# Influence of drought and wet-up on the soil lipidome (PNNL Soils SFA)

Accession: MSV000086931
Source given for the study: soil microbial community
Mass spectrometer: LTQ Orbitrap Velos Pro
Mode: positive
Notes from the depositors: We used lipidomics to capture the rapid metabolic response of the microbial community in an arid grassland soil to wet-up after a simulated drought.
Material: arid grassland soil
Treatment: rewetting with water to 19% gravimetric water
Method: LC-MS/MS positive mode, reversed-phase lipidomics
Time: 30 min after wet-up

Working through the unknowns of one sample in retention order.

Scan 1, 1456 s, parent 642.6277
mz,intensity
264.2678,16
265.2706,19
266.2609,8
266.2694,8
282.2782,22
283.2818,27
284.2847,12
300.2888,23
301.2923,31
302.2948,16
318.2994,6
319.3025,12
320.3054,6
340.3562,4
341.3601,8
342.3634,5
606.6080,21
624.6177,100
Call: The ion is C40H82NO4+. What was isolated is the M+2 isotope of that ion.

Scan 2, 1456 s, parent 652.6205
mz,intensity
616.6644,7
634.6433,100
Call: Likely inorganic or metal-containing ion.

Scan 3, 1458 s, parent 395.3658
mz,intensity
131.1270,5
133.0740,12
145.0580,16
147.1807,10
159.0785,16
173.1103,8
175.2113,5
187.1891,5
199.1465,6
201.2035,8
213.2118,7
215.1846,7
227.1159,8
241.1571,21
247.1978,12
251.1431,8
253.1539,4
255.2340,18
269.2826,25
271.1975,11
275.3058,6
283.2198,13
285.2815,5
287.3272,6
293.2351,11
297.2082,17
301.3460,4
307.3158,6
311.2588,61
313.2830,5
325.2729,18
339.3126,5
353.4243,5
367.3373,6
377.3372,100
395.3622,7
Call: Best ion formula, uncertain: C29H47+. This scan alone may not settle the call. Some main peaks are unassigned, so the spectrum may be mixed.

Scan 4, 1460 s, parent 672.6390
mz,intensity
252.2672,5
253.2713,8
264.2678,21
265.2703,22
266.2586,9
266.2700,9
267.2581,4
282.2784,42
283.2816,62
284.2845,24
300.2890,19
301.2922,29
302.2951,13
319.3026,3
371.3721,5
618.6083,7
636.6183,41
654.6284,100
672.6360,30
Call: Best ion formula, uncertain: C41H84NO5+. What was isolated is the M+2 isotope of that ion.

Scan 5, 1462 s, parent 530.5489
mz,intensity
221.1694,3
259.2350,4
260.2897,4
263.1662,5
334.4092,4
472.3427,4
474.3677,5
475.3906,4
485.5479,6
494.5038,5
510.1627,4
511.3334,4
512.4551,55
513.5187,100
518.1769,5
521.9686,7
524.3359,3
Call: Best ion formula, uncertain: C33H72NO3+. This ion alone may not settle the call.

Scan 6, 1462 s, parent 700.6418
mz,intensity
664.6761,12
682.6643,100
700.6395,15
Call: The ion is C42H86NO6+. This scan alone may not settle the call. Some main peaks are unassigned, so the spectrum may be mixed.

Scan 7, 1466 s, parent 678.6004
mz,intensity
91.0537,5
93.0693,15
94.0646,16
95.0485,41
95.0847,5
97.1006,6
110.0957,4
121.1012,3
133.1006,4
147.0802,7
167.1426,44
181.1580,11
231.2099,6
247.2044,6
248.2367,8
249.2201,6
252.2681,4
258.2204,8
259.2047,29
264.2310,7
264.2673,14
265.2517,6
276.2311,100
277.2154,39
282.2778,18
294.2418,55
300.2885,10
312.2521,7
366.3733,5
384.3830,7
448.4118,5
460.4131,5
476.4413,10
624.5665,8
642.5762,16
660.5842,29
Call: C42H80NO5+; most likely C42H79NO5 as [M+H]+. No structure assigned.
Peaks: 460.4131 C30H54NO2+; 448.4118 C29H54NO2+; 384.3830 C24H50NO2+; 366.3733 C24H48NO+; 312.2521 C18H34NO3+; 300.2885 C18H38NO2+; 294.2418 C18H32NO2+; 282.2778 C18H36NO+; 277.2154 C18H29O2+; 276.2311 C18H30NO+; 265.2517 C18H33O+; 264.2673 C18H34N+; 264.2310 C17H30NO+; 259.2047 C18H27O+; 258.2204 C18H28N+; 249.2201 C17H29O+; 248.2367 C17H30N+; 247.2044 C17H27O+; 231.2099 C17H27+; 181.1580 C12H21O+; 167.1426 C11H19O+; 147.0802 C10H11O+; 133.1006 C10H13+; 97.1006 C7H13+; 95.0847 C7H11+; 95.0485 C6H7O+; 94.0646 C6H8N+; 93.0693 C7H9+; 91.0537 C7H7+

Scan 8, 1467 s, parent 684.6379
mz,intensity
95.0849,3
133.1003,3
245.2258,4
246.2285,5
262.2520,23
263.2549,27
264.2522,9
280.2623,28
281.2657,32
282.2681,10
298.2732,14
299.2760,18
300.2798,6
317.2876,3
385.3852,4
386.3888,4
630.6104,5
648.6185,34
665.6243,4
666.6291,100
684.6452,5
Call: Best ion formula, uncertain: C42H84NO5+. What was isolated is the M+2 isotope of that ion.

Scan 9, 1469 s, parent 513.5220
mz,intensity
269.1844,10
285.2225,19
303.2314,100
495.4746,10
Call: The ion is C33H69O3+. This scan alone may not settle the call. Some main peaks are unassigned, so the spectrum may be mixed.

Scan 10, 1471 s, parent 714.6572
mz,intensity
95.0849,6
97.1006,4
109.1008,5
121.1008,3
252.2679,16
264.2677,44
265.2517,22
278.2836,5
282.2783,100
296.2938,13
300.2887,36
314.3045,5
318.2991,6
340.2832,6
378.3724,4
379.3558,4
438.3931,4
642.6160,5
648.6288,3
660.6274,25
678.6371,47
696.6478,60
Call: A weak lead: Cer 43:0;O5, C43H87NO6, [M+H]+.
Peaks: 696.6478 C43H86NO5+ loss of H2O; 678.6371 C43H84NO4+ loss of 2 H2O; 660.6274 C43H82NO3+ loss of 3 H2O; 642.6160 C43H80NO2+ loss of H8O4; 340.2832 C20H38NO3+; 318.2991 C18H40NO3+; 314.3045 C19H40NO2+; 300.2887 C18H38NO2+; 296.2938 C19H38NO+; 282.2783 C18H36NO+; 278.2836 C19H36N+; 265.2517 C18H33O+; 264.2677 C18H34N+; 252.2679 C17H34N+; 109.1008 C8H13+; 95.0849 C7H11+

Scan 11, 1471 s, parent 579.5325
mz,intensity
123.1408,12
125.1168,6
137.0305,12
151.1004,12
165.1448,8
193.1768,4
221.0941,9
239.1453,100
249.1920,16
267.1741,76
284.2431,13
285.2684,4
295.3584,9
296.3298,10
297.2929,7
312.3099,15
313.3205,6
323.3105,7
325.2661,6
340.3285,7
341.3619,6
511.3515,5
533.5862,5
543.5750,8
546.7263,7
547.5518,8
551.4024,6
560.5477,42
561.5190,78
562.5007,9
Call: The ion is C37H71O4+. This scan alone may not settle the call.

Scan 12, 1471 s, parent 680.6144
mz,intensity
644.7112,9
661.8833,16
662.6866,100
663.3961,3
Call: Likely inorganic or metal-containing ion.

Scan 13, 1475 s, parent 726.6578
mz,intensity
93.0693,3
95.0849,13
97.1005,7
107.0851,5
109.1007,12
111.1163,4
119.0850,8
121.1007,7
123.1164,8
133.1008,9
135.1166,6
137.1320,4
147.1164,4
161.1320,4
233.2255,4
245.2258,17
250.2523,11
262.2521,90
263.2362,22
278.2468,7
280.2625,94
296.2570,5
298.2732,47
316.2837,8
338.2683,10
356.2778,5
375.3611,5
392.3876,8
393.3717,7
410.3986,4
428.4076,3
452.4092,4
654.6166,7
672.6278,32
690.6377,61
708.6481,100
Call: A weak lead: Cer 44:1;O5, C44H87NO6, [M+H]+.
Peaks: 708.6481 C44H86NO5+ loss of H2O; 690.6377 C44H84NO4+ loss of 2 H2O; 672.6278 C44H82NO3+ loss of 3 H2O; 654.6166 C44H80NO2+ loss of H8O4; 452.4092 C28H54NO3+; 393.3717 C26H49O2+; 392.3876 C26H50NO+; 375.3611 C26H47O+; 356.2778 C20H38NO4+; 338.2683 C20H36NO3+; 316.2837 C18H38NO3+; 298.2732 C18H36NO2+; 296.2570 C18H34NO2+; 280.2625 C18H34NO+; 278.2468 C18H32NO+; 263.2362 C18H31O+; 262.2521 C18H32N+; 250.2523 C17H32N+; 245.2258 C18H29+; 161.1320 C12H17+; 147.1164 C11H15+; 137.1320 C10H17+; 135.1166 C10H15+; 133.1008 C10H13+; 123.1164 C9H15+; 121.1007 C9H13+; 119.0850 C9H11+; 111.1163 C8H15+; 109.1007 C8H13+; 107.0851 C8H11+; 97.1005 C7H13+; 95.0849 C7H11+

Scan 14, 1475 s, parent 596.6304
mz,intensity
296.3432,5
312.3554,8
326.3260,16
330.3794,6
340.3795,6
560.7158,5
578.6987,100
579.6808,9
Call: Likely inorganic or metal-containing ion. This scan alone may not settle the call.

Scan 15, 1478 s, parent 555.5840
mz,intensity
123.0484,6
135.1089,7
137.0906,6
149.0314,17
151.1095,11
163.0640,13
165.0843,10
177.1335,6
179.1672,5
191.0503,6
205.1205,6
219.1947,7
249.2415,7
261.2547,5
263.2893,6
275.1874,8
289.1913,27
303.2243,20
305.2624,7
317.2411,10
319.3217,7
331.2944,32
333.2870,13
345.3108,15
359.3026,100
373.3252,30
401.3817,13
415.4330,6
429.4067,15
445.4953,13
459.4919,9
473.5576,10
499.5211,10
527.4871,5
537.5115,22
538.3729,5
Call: The ion is C40H75+. This scan alone may not settle the call. Some main peaks are unassigned, so the spectrum may be mixed.

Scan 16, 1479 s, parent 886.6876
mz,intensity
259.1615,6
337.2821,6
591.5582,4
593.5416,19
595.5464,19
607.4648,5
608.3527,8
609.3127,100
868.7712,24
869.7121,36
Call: Best ion formula, uncertain: C57H92NO6+. This scan alone may not settle the call. Some main peaks are unassigned, so the spectrum may be mixed.
